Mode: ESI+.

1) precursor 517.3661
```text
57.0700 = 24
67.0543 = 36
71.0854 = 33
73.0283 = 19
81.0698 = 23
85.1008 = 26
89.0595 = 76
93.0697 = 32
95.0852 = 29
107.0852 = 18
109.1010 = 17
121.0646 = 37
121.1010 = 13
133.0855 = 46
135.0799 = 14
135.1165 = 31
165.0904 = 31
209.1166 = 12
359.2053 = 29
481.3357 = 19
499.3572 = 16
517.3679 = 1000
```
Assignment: Losses from the precursor: H2O to 499.3572. Fragments with one fitting formula: 135.1165 C10H15+, 135.0799 C9H11O+, 133.0855 C6H13O3+, 121.1010 C9H13+, 121.0646 C8H9O+, 109.1010 C8H13+, 107.0852 C8H11+, 95.0852 C7H11+, 93.0697 C7H9+, 89.0595 C4H9O2+, 85.1008 C6H13+, 81.0698 C6H9+, 73.0283 C3H5O2+, 71.0854 C5H11+, 67.0543 C5H7+, 57.0700 C4H9+. Retention 439 s.

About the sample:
Organism or sample type: Alternaria
Mass spectrometer: Q Exactive
Study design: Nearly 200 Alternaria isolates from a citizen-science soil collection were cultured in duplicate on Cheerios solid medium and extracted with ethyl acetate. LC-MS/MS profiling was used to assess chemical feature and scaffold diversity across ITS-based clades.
Time: 3 weeks
Method: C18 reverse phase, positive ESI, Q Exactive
Extract: ethyl acetate
Material: fungal culture extract
Title: Chemical and Genetic Fungal Diversity
Keywords: LCMS, ALTERNARIA
